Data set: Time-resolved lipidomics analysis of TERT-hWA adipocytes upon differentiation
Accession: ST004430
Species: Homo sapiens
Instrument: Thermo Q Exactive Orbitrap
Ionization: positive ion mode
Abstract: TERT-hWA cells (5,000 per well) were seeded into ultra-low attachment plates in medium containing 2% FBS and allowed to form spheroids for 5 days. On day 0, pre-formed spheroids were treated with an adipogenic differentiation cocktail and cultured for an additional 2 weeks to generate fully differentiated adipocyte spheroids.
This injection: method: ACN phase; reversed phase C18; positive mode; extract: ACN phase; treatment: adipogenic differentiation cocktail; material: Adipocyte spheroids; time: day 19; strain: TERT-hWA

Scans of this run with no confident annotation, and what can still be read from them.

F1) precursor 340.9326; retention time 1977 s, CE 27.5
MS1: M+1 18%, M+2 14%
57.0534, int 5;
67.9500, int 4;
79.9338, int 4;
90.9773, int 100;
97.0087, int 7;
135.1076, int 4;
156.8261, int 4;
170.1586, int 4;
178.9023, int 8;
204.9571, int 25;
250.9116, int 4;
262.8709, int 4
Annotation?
Likely inorganic or metal-containing ion. Confidence 0.80.

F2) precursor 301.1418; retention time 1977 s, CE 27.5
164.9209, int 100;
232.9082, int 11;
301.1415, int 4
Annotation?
Ion formula C16H22NaO4+; adduct and structure open. This ion alone may not settle the call. Much of the strong signal is not assigned to this ion. The spectrum may be mixed.

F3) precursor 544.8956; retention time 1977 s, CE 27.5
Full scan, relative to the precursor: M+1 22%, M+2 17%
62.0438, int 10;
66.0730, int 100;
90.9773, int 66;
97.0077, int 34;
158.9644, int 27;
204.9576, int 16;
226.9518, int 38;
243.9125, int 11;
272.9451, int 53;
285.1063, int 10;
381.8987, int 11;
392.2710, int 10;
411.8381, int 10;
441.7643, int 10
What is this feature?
Likely inorganic or metal-containing ion. A better scan would help confirm this. Confidence 0.78.

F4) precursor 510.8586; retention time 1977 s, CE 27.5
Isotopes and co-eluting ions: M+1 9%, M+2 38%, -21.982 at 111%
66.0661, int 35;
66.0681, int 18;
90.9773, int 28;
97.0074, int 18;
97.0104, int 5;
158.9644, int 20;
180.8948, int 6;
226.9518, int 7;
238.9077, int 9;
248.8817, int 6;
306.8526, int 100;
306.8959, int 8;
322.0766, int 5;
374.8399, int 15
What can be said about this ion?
Likely inorganic or metal-containing ion. Confidence 0.80.

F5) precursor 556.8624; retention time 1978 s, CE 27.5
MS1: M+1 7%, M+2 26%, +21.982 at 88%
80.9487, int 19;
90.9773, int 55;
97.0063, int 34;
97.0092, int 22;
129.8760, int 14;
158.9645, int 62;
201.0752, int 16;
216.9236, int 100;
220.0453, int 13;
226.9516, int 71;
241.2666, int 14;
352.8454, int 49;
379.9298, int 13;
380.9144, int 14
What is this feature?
Likely inorganic or metal-containing ion. Confidence 0.80.

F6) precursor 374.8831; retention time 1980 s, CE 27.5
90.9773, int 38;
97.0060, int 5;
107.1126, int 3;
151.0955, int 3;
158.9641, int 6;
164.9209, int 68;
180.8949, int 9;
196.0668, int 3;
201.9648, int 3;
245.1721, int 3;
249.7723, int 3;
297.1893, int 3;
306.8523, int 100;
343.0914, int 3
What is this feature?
Likely inorganic or metal-containing ion. Confidence 0.80. The spectrum may be mixed.

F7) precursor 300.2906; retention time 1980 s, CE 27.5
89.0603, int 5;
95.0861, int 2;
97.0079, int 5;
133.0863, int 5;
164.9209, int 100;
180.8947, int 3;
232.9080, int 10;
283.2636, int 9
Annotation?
Ion formula probably C18H38NO2+. Much of the strong signal is not assigned to this ion. The spectrum may be mixed.

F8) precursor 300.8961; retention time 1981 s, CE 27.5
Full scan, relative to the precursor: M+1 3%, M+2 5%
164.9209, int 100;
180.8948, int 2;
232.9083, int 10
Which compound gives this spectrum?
Likely inorganic or metal-containing ion. Confidence 0.80.

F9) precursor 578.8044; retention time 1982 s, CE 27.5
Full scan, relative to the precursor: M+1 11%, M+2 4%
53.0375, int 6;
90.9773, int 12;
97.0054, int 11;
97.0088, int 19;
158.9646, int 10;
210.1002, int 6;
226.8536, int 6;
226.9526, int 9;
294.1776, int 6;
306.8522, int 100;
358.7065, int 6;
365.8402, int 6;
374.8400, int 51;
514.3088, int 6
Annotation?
Likely inorganic or metal-containing ion. Confidence 0.80.

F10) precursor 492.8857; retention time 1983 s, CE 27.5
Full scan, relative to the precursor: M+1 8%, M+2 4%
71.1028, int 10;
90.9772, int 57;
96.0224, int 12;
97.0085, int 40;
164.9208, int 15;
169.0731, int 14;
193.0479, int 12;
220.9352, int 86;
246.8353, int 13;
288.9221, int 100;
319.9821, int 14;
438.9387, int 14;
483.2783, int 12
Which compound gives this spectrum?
Likely inorganic or metal-containing ion. Confidence 0.80.

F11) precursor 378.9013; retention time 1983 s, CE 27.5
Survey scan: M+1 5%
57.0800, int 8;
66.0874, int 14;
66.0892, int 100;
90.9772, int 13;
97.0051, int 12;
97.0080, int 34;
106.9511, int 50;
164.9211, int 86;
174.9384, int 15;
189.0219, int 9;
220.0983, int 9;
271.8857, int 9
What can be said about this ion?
Likely inorganic or metal-containing ion. A better scan would help confirm this. Confidence 0.78.

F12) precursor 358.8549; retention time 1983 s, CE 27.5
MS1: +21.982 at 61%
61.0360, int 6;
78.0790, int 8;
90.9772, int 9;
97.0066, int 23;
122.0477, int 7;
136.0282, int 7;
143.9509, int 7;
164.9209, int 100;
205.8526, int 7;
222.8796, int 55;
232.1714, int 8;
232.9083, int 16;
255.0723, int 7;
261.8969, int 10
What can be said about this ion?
Likely inorganic or metal-containing ion. Confidence 0.80.

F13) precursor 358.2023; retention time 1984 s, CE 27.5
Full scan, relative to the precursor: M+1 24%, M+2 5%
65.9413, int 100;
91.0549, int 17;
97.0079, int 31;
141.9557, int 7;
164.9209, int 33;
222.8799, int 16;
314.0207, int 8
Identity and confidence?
Ion formula probably C21H28NO4+. A better scan would help confirm this. Much of the strong signal is not assigned to this ion.

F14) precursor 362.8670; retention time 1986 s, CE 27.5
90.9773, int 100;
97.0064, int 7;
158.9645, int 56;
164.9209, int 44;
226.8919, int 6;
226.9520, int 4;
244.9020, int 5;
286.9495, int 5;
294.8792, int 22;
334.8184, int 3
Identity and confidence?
Likely inorganic or metal-containing ion. Confidence 0.80. The spectrum may be mixed.

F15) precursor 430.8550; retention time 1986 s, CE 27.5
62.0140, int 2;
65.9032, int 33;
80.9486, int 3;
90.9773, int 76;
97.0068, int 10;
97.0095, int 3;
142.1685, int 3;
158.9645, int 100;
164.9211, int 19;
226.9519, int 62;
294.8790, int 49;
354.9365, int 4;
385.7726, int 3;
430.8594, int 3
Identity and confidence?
Likely inorganic or metal-containing ion. Confidence 0.80. The spectrum may be mixed.

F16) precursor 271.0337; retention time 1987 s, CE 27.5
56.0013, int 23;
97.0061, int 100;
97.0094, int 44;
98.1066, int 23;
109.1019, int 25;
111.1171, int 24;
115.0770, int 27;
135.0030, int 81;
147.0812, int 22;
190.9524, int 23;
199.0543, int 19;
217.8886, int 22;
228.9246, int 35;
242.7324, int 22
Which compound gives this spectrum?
No formula scored well. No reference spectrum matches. The spectrum may be mixed.

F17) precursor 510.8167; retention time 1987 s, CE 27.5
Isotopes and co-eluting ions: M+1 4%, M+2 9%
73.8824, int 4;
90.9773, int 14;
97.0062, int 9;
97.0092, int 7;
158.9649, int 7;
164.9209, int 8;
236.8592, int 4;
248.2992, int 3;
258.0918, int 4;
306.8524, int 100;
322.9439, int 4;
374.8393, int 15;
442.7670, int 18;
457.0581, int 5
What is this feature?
Likely inorganic or metal-containing ion. Confidence 0.80.

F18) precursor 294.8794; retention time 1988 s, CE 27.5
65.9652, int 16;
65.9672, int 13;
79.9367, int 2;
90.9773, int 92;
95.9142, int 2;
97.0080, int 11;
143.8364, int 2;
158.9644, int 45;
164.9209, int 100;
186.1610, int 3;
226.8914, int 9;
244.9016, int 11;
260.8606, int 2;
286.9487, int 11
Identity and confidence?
Likely inorganic or metal-containing ion. Confidence 0.80. The spectrum may be mixed.

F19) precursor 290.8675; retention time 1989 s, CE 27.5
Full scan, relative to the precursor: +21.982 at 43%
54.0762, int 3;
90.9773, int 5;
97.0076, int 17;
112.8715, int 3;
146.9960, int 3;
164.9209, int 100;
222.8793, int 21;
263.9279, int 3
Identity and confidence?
Likely inorganic or metal-containing ion. Confidence 0.80.

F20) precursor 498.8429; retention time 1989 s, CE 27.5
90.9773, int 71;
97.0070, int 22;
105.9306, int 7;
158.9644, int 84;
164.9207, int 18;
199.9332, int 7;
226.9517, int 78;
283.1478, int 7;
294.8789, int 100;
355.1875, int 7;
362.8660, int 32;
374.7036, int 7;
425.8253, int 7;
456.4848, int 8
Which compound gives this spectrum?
Likely inorganic or metal-containing ion. Confidence 0.80. The spectrum may be mixed.

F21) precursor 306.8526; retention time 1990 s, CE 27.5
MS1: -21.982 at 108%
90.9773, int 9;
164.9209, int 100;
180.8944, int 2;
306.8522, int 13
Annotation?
Likely inorganic or metal-containing ion. Confidence 0.80.

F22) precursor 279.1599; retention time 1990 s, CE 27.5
57.0708, int 18 C4H9+;
59.0501, int 3;
80.9486, int 25;
87.0447, int 4 C4H7O2+;
90.9772, int 4;
97.0058, int 5;
97.0089, int 4;
101.0603, int 3;
149.0237, int 100 C8H5O3+;
158.9124, int 4;
164.9209, int 89;
167.0342, int 5 C8H7O4+;
191.0710, int 10 C11H11O3+;
209.0813, int 19 C11H13O4+
What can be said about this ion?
Ion formula C16H23O4+; adduct and structure open. A better scan would help confirm this. Confidence 0.92. The spectrum may be mixed.
Candidates for C16H22O4 [M+H]+, with the chance of each: O=C1CCC2(CC1)OOC1(O2)C2CC3CC(C2)CC1C3, p=10%; something else, p=90%

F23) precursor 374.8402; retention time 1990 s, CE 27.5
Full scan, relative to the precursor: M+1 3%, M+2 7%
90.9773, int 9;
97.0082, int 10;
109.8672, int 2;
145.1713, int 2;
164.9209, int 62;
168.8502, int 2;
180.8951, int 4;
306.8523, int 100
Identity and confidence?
Likely inorganic or metal-containing ion. Confidence 0.80.

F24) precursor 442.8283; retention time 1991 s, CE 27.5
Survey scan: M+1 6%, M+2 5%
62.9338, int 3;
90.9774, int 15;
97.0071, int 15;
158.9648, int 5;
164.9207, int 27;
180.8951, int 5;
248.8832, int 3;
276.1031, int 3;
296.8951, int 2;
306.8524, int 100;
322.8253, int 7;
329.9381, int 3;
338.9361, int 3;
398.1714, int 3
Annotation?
Likely inorganic or metal-containing ion. Confidence 0.80.

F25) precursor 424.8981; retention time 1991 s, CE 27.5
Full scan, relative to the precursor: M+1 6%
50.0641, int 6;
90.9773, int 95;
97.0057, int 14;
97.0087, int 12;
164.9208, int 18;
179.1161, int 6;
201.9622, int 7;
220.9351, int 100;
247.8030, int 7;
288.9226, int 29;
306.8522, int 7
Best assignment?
Likely inorganic or metal-containing ion. A better scan would help confirm this. Confidence 0.78.

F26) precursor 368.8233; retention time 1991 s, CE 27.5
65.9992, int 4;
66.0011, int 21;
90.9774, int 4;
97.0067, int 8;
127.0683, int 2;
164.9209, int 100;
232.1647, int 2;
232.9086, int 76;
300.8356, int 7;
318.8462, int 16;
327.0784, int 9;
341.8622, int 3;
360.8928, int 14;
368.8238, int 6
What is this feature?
Likely inorganic or metal-containing ion. Confidence 0.80. The spectrum may be mixed.

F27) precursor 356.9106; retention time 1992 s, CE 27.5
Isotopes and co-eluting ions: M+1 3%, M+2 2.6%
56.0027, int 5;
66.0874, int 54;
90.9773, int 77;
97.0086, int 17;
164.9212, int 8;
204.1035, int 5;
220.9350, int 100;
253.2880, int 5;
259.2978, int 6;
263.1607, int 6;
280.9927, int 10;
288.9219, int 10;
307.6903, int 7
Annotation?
Likely inorganic or metal-containing ion. Confidence 0.80.

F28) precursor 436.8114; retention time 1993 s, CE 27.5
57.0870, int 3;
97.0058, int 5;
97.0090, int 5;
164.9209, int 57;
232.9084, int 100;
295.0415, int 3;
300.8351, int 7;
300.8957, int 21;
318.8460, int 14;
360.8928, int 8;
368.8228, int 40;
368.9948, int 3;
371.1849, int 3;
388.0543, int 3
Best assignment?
Likely inorganic or metal-containing ion. Confidence 0.80. The spectrum may be mixed.

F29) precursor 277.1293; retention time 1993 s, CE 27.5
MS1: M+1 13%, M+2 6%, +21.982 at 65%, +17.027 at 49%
54.0690, int 4;
66.0670, int 42;
97.0087, int 7;
129.0187, int 5 C5H5O4+;
133.0500, int 11 C5H9O4+;
143.8840, int 4;
157.0499, int 100 C7H9O4+;
164.9209, int 10;
217.1076, int 9 C10H17O5+;
235.0172, int 4
Identity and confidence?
Likely Triethyl citrate, CCOC(=O)CC(O)(CC(=O)OCC)C(=O)OCC (C12H20O7, [M+H]+). Class: Carboxylic acids and derivatives. Confidence 0.83.
Candidates for C12H20O7 [M+H]+, with the chance of each: Triethyl citrate, CCOC(=O)CC(O)(CC(=O)OCC)C(=O)OCC, p=83%; something else, p=17%
